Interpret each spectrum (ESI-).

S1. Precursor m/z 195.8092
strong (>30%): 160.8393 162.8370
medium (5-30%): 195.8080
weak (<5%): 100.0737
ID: Reads as inorganic or metal-containing ion. Eluted at 204 s. Collision energy 13.2.

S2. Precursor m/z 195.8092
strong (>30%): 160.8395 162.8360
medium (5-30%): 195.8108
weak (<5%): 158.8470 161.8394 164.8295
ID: Reads as inorganic or metal-containing ion. Eluted at 227 s. Collision energy 13.2.

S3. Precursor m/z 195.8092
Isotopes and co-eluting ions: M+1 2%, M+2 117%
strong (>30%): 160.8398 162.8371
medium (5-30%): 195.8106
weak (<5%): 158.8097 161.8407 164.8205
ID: Reads as inorganic or metal-containing ion. Eluted at 238 s. Collision energy 13.2.

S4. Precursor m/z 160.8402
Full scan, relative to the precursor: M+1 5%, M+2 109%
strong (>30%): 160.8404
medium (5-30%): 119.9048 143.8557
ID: Reads as inorganic or metal-containing ion. This scan alone may not settle the call. Eluted at 238 s. Collision energy 10.4.

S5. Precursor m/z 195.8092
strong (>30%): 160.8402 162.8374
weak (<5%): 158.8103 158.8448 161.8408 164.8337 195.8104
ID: Reads as inorganic or metal-containing ion. Eluted at 260 s. Collision energy 13.2.

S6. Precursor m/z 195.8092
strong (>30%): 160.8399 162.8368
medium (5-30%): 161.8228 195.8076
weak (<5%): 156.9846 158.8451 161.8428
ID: Reads as inorganic or metal-containing ion. Eluted at 271 s. Collision energy 13.2.

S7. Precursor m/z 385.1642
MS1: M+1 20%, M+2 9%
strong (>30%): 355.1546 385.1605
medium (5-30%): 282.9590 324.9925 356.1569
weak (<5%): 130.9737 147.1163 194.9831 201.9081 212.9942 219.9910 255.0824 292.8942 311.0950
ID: Ranked ion formulas (unconfirmed): C19H29O6S- 0.11. Precursor loses CH2O to 355.1546. Eluted at 275 s. Collision energy 28.

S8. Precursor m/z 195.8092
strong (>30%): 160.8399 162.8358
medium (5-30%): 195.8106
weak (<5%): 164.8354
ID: Reads as inorganic or metal-containing ion. Eluted at 294 s. Collision energy 13.2.

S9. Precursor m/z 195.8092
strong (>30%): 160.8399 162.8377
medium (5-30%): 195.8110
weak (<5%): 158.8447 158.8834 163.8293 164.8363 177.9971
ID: Reads as inorganic or metal-containing ion. Eluted at 318 s. Collision energy 13.2.

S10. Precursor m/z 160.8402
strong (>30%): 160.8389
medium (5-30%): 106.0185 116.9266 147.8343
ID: Reads as inorganic or metal-containing ion. This scan alone may not settle the call. Eluted at 330 s. Collision energy 10.4.

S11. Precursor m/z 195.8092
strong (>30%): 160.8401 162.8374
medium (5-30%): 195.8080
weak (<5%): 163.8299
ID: Reads as inorganic or metal-containing ion. Eluted at 340 s. Collision energy 13.2.

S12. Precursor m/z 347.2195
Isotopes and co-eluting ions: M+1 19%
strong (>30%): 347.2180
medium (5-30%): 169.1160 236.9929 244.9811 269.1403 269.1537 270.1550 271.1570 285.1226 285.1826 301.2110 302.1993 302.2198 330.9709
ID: Tentative composition C21H31O4-. Eluted at 348 s. Collision energy 25.

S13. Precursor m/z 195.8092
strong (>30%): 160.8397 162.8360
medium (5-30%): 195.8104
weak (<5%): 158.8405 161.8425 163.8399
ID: Reads as inorganic or metal-containing ion. Eluted at 350 s. Collision energy 13.2.

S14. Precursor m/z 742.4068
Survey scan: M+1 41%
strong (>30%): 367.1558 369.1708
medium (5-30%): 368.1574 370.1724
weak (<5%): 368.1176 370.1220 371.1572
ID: Ranked ion formulas (unconfirmed): C36H60N3O13- 0.08. Eluted at 356 s. Collision energy 57.

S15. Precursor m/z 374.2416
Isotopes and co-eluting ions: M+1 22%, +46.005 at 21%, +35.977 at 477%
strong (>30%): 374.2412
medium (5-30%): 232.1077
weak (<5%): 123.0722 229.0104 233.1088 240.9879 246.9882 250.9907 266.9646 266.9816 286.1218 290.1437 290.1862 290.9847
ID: Tentative composition C21H32N3O3-. Another ion of the same compound would help confirm this. Eluted at 358 s. Collision energy 27.

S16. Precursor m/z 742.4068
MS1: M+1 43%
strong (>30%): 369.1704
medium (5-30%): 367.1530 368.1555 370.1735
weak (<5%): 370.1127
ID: Ranked ion formulas (unconfirmed): C36H60N3O13- 0.10. Eluted at 368 s. Collision energy 57.

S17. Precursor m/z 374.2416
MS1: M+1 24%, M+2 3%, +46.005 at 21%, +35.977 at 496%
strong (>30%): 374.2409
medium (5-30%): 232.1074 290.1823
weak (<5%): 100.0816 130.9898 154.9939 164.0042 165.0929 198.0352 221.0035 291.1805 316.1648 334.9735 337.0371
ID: Tentative composition C21H32N3O3-. Another ion of the same compound would help confirm this. Eluted at 370 s. Collision energy 27.

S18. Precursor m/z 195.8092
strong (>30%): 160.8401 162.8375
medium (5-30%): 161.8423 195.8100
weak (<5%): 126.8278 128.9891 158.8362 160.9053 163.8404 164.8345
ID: Reads as inorganic or metal-containing ion. Eluted at 372 s. Collision energy 13.2.

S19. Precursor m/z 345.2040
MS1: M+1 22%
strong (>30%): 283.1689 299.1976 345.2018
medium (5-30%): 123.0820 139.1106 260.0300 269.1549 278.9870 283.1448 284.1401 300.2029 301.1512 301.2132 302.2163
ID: Precursor loses CO2 to 301.2132, CH2O2 to 299.1976. Eluted at 373 s. Collision energy 25.

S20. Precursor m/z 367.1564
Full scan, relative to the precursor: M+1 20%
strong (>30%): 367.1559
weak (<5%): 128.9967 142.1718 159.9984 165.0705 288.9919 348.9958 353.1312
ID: Tentative composition C19H27O5S-. This scan alone may not settle the call. Eluted at 383 s. Collision energy 27.

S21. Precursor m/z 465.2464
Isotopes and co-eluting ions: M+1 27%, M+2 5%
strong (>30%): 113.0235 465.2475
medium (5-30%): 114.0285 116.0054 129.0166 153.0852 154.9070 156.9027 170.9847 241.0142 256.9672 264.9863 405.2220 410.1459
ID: Likely formula C25H38O8 ([M-H]-, ion C25H37O8-). Eluted at 384 s. Collision energy 35.
Fragment ions: 113.0235 = C5H5O3- | 465.2475 = C25H37O8- precursor

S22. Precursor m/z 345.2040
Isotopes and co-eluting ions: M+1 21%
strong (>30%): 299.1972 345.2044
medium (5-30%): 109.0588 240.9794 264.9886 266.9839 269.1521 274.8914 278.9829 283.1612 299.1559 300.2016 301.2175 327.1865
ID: Composition C21H29O4-; not identified further. Eluted at 384 s. Collision energy 25.

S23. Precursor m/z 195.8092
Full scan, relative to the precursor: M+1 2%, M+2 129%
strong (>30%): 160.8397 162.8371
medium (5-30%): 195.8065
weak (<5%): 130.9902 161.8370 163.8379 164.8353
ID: Reads as inorganic or metal-containing ion. Eluted at 395 s. Collision energy 13.2.

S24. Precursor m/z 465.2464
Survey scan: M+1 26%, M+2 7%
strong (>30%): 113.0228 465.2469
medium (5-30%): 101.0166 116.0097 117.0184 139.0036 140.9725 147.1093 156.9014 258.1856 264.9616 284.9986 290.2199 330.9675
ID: Likely formula C25H38O8 ([M-H]-, ion C25H37O8-). Eluted at 396 s. Collision energy 35.

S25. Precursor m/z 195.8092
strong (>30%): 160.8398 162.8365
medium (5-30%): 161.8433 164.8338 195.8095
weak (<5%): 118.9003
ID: Reads as inorganic or metal-containing ion. Eluted at 417 s. Collision energy 13.2.

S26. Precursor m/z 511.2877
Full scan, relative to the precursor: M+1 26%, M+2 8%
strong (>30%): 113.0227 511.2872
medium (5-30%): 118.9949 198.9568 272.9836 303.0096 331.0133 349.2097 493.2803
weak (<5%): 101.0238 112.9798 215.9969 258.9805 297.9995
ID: Low-mass fragments fit 113.0227 C5H5O3-, 101.0238 C4H5O3-. Commonly read as 113.0227 (hexuronic acid or hexose fragment), though other structures fit. Eluted at 418 s. Collision energy 38.

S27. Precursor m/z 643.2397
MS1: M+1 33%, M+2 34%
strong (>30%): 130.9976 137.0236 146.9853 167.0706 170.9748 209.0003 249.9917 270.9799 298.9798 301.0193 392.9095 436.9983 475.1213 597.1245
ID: Tentative composition C33H40ClN2O9-. Eluted at 424 s. Collision energy 49.
Fragment ions: 130.9976 = C4H3O5- | 137.0236 = C7H5O3- | 167.0706 = C9H11O3- | 209.0003 = C10H6ClO3- | 301.0193 = C11H10ClN2O6- | 475.1213 = C23H24ClN2O7-

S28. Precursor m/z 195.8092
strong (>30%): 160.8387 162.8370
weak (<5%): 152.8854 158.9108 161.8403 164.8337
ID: Reads as inorganic or metal-containing ion. Eluted at 427 s. Collision energy 13.2.

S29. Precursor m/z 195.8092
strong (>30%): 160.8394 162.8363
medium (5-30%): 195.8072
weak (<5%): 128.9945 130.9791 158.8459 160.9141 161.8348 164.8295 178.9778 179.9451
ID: Reads as inorganic or metal-containing ion. Eluted at 437 s. Collision energy 13.2.

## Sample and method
Sample origin: Homo sapiens
Acquired on: Agilent 6550 QTOF
Study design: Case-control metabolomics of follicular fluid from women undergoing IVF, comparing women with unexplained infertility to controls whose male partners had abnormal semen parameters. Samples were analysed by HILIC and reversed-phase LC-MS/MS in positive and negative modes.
Run details: material: follicular fluid; method: RPLC negative mode; sample source: Follicular fluid; fertility status: Control
Data set: Dysregulated Follicular Fluid Metabolism in Women with Unexplained Infertility
Accession: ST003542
